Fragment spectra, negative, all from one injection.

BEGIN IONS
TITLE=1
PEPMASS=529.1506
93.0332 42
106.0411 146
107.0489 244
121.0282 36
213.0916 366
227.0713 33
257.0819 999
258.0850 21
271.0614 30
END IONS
By mass alone: 106.0411 C5H4N3-. Tentative formulas, best first: C23H25N6O7S- 0.13. Collision energy 27.5.

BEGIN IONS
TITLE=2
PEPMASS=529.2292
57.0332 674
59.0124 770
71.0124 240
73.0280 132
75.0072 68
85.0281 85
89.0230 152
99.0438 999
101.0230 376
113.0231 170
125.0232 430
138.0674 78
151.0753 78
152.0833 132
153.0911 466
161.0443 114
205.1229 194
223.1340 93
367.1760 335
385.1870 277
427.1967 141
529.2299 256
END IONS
By mass alone: 152.0833 C7H10N3O-, 138.0674 C6H8N3O-. Collision energy 27.5.

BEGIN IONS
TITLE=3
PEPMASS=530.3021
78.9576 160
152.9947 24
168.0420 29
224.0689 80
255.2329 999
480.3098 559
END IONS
Likely the lipid LPC 16:0 (C24H50NO7P, [M+Cl]-). Collision energy 27.5.
Peak assignments: 255.2329 C16H31O2-

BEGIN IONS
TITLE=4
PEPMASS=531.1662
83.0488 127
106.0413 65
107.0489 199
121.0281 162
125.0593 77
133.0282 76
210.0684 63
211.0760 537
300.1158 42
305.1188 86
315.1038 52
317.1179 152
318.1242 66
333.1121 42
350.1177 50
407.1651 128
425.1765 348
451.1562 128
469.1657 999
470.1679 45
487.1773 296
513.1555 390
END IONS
Ion formula probably C30H27O9-. Collision energy 27.5.
Peak assignments: 513.1555 C30H25O8-; 487.1773 C29H27O7-; 469.1657 C29H25O6-; 451.1562 C29H23O5-; 425.1765 C28H25O4-; 407.1651 C28H23O3-; 315.1038 C21H15O3-; 305.1188 C20H17O3-

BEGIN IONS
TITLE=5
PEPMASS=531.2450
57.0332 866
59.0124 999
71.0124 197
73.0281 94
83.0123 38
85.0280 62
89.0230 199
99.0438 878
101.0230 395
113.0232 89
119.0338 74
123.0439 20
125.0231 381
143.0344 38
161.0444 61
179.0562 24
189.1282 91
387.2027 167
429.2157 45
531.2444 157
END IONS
Ion formula probably C25H39O12-. The call may need more than this one scan. Collision energy 27.5.

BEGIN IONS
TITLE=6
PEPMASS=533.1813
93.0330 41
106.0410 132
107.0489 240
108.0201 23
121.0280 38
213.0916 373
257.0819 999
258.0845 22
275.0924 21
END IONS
Ion formula probably C30H29O9-. Collision energy 27.5.
Peak assignments: 257.0819 C15H13O4-

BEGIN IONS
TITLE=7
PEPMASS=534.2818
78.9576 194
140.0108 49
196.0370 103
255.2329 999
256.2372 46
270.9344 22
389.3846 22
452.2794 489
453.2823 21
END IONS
Tentative formulas, best first: C27H40N3O8- 0.39. Collision energy 27.5.

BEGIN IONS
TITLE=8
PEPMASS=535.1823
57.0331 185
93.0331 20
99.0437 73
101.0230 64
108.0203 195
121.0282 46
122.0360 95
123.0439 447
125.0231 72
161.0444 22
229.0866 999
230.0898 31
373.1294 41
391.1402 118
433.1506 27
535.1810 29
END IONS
Ion C26H31O12-, likely [M-H]- of C26H32O12; structure open. Collision energy 27.5.

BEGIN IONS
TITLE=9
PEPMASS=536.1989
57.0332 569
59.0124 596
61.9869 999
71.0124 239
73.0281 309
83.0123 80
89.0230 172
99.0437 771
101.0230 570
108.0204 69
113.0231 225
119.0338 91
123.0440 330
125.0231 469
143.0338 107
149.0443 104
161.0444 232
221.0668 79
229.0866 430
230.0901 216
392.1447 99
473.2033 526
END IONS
By mass alone: 108.0204 C4H2N3O-. Collision energy 27.5.

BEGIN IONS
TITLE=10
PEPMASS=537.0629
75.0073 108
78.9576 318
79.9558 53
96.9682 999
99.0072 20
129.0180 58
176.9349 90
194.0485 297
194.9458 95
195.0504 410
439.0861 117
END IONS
Likely inorganic or metal-containing ion. Collision energy 27.5.

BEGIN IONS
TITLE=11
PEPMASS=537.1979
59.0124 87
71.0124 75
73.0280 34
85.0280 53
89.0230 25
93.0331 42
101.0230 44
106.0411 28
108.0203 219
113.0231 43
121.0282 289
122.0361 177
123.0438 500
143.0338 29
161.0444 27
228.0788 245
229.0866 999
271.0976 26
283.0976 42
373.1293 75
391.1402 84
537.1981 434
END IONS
By mass alone: 122.0361 C5H4N3O-, 108.0203 C4H2N3O-. Collision energy 27.5.

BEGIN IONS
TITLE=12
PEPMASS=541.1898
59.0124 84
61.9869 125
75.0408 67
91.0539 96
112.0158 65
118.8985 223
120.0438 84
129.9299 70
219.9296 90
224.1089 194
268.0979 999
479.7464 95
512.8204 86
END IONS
Ion formula probably C32H30ClN2O4-. Collision energy 27.5.
Peak assignments: 268.0979 C16H14NO3-; 224.1089 C15H14NO-

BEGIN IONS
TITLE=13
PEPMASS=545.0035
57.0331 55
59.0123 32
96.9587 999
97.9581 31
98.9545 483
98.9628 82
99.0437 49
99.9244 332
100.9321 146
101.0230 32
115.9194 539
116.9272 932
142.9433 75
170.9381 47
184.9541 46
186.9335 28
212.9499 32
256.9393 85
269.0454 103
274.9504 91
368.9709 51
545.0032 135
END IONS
Likely inorganic or metal-containing ion. Collision energy 27.5.

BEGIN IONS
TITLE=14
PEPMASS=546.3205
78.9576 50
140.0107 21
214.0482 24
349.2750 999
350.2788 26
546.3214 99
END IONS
Ion C27H49NO8P-, likely [M-H]- of C27H50NO8P; structure open. Likely class: Glycerophospholipids. Collision energy 27.5.
Peak assignments: 546.3214 precursor; 349.2750 C22H37O3-
Structure candidates for C27H50NO8P [M-H]-, most likely first: CCCCCc1oc(CCCCCCCCCCC(=O)OCC(O)COP(=O)(O)OCCN)c(C)c1C (in silico), p=9%; CCCCCc1oc(CCCCCCCCCCC(=O)OC(CO)COP(=O)(O)OCCN)c(C)c1C (in silico), p=4%; not listed, p=87%

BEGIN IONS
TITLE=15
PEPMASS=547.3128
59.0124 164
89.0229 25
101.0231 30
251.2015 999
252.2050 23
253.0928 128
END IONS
Ion formula probably C27H47O11-. Collision energy 27.5.
Peak assignments: 253.0928 C9H17O8-; 251.2015 C16H27O2-

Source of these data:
Organism listed for the study: Marchantia polymorpha
Mass spectrometer: Q Exactive
Dataset: Reference metabolome of Marchantia polymorpha, several tissues, redundant spectra removed
